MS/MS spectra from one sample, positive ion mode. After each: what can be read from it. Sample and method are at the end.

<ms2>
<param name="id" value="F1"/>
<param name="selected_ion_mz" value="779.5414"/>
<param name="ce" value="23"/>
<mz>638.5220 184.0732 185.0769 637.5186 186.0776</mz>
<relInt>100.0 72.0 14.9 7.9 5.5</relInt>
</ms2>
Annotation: Ion formula C44H77NO8P+; adduct and structure open. The selected precursor is its M+1 isotope peak. Observed at 441 s.

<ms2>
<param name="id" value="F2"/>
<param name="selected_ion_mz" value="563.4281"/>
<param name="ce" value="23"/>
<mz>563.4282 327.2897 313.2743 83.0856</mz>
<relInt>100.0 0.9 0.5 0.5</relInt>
<label>"C32H60NaO6+ precursor" "C20H39O3+" "C19H37O3+" "C6H11+"</label>
</ms2>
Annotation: Best ion formula, uncertain: C32H60NaO6+. Observed at 441 s.

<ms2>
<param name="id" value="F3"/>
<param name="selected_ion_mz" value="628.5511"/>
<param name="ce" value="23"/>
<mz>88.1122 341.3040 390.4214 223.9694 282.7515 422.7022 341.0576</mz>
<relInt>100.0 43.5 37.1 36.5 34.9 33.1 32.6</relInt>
<label>"" "C21H41O3+" "" "" "" "" ""</label>
</ms2>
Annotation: Best ion formula, uncertain: C37H74NO6+. Class: Glycerolipids. A better scan would help confirm this. Observed at 442 s.

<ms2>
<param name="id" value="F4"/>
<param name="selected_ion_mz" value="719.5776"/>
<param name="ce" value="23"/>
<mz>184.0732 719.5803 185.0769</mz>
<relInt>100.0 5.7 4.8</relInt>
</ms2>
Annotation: Likely the lipid PC O-32:1 (C40H80NO7P, [M+H]+). The selected precursor is its M+1 isotope peak. The spectrum may be mixed. Observed at 443 s.

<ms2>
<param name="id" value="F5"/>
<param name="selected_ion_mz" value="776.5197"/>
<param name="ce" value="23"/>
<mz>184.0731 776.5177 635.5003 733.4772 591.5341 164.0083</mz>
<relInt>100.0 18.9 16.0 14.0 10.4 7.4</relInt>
<label>"" "C42H76NNaO8P+ precursor" "C40H68NaO4+ loss of C2H8NO4P" "C40H71NaO8P+ loss of C2H5N" "C38H71O4+ loss of C4H5NNaO4P" "C2H8NNaO4P+"</label>
</ms2>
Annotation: Best ion formula, uncertain: C42H76NNaO8P+. Class: Glycerophospholipids. The spectrum may be mixed. Observed at 444 s.

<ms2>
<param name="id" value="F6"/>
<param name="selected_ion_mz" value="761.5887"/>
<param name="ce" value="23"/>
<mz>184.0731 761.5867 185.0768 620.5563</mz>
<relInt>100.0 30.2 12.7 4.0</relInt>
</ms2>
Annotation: [M+H]+ of C42H82NO8P; a weak lead is PE-NMe(20:1(11Z)/16:0), CCCCCCCCC=CCCCCCCCCCC(=O)OCC(COP(=O)(O)OCCNC)OC(=O)CCCCCCCCCCCCCCC or something close to it. Class: Glycerophospholipids. The selected precursor is its M+1 isotope peak. Observed at 445 s.

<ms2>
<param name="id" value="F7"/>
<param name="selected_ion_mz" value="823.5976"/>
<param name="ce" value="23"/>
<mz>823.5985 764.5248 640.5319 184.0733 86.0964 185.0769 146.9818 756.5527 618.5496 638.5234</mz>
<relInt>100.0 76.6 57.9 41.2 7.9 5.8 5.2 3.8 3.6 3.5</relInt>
<label>"C46H84N2O8P+ precursor" "" "" "C5H15NO4P+" "C5H12N+" "" "" "C42H79NO8P+ loss of C4H5N" "" ""</label>
</ms2>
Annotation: Best ion formula, uncertain: C46H84N2O8P+. This ion alone may not settle the call. Observed at 445 s.

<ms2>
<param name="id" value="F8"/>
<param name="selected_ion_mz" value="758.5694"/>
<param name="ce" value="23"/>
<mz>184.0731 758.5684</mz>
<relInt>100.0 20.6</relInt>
<label>"C5H15NO4P+" "C42H81NO8P+ precursor"</label>
</ms2>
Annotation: Ion C42H81NO8P+, likely [M+H]+ of C42H80NO8P; structure open. Class: Glycerophospholipids. A better scan would help confirm this. Observed at 445 s.

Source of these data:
Organism: Homo sapiens
Mass spectrometer: Thermo Orbitrap Exploris 240
Preparation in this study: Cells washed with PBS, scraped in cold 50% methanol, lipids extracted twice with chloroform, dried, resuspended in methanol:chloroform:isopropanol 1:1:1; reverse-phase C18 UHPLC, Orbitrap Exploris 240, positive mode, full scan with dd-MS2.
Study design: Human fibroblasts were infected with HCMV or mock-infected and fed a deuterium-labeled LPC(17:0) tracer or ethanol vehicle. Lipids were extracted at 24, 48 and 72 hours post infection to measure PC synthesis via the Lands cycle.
This injection: material: cultured fibroblast cells; time: 24 hours post infection; treatment: HCMV infection (TB40/E-GFP); strain: HFF-hTERT fibroblasts
Data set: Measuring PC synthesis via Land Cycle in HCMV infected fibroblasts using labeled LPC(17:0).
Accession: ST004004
